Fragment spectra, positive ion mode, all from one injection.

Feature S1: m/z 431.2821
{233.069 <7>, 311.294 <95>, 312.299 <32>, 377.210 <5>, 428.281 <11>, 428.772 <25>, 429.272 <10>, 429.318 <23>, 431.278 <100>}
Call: Ion formula probably C26H39O5+. A better scan would help confirm this. Observed at 521 s.

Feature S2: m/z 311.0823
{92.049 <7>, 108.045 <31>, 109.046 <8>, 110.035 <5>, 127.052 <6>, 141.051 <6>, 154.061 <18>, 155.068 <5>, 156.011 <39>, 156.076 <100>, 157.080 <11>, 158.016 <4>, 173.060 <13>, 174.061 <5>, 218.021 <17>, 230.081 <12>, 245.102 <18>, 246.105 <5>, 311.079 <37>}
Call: Peaks explained: 156.076 C6H10N3O2+, 156.011 C6H6NO2S+. Likely Sulfadimethoxine, COc1cc(NS(=O)(=O)c2ccc(N)cc2)nc(OC)n1 (C12H14N4O4S, [M+H]+). Class: Benzene and substituted derivatives. Observed at 259 s.
Ranked candidates for C12H14N4O4S [M+H]+: Sulfadimethoxine, COc1cc(NS(=O)(=O)c2ccc(N)cc2)nc(OC)n1: 0.78; sulphamoprine, COc1cc(OC)nc(NS(=O)(=O)c2ccc(N)cc2)n1: 0.09; Sulfadoxine, COc1ncnc(NS(=O)(=O)c2ccc(N)cc2)c1OC: 0.05; none of these: 0.08

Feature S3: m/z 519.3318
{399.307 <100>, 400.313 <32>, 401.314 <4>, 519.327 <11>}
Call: Likely formula C28H48O7 ([M+Na]+, ion C28H48NaO7+). Observed at 652 s.
Ranked candidates for C28H48O7 [M+Na]+: CCCCCCCCCCCCCOCCOCCOCCOCCOC(=O)c1ccccc1O (in silico): 0.12; none of these: 0.88

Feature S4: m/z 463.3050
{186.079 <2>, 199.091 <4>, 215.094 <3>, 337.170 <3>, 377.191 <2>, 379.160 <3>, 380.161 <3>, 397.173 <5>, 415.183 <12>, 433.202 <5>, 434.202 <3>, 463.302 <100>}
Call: Ion formula probably C25H44NaO6+. This ion alone may not settle the call. Observed at 494 s.

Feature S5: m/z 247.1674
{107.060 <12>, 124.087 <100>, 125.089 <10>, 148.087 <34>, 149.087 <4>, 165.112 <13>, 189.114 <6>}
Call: Ion formula probably C12H19N6+. Observed at 854 s.

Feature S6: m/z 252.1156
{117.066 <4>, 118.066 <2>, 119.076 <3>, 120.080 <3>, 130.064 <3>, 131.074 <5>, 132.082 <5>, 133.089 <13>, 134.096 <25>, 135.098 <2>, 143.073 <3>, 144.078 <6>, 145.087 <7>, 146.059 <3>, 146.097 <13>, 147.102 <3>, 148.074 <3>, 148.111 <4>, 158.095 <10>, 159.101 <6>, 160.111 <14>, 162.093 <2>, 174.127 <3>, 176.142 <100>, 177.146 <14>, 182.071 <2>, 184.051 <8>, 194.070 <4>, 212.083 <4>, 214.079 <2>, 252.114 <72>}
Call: Formula candidates: C12H18N3OS+ 0.25; C14H19ClNO+ 0.10. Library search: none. Observed at 851 s.

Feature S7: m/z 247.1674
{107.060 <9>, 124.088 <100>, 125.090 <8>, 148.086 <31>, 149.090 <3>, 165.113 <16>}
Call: Fragment formulas: 165.113 C8H13N4+, 148.086 C8H10N3+, 124.088 C6H10N3+. Ion formula probably C12H19N6+. Observed at 855 s.

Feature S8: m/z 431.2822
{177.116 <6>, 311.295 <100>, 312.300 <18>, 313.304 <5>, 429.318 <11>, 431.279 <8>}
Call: Ion formula probably C26H39O5+. A better scan would help confirm this. Observed at 525 s.

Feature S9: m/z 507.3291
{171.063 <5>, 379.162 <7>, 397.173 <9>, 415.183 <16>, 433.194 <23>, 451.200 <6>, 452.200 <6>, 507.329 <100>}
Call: Ion formula probably C29H47O7+. A better scan would help confirm this. Observed at 490 s.

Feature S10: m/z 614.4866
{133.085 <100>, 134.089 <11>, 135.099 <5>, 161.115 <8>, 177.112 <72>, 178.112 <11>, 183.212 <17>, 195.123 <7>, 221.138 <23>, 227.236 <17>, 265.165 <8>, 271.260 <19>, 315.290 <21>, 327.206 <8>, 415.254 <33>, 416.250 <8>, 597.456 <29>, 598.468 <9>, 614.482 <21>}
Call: Neutral losses: NH3 to 597.456. [M+NH4]+ of C31H64O10; a weak lead is CCCCCCCCCCCCCOCCOCCOCCOCCOCCOCCOCCOCCOCCO or something close to it. Observed at 529 s.
Ranked candidates for C31H64O10 [M+NH4]+: CCCCCCCCCCCCCOCCOCCOCCOCCOCCOCCOCCOCCOCCO: 0.37; CC(C)CCCCCCCCCCOCCOCCOCCOCCOCCOCCOCCOCCOCCO: 0.06; CCCCCCCCCCC(C)COCCOCCOCCOCCOCCOCCOCCOCCOCCO: 0.04; none of these: 0.53

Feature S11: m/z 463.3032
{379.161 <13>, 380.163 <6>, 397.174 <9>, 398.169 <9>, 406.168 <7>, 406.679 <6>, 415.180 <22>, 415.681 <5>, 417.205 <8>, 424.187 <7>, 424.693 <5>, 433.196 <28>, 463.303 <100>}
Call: Ion formula probably C25H44NaO6+. This ion alone may not settle the call. Observed at 492 s.

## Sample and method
Organism listed for the study: Homo sapiens
Acquired on: maXis
Preparation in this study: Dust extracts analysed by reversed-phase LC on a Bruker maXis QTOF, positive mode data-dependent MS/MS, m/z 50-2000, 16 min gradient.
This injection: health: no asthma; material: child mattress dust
Dataset: Mattress Dust
Tags: asthma
Accession: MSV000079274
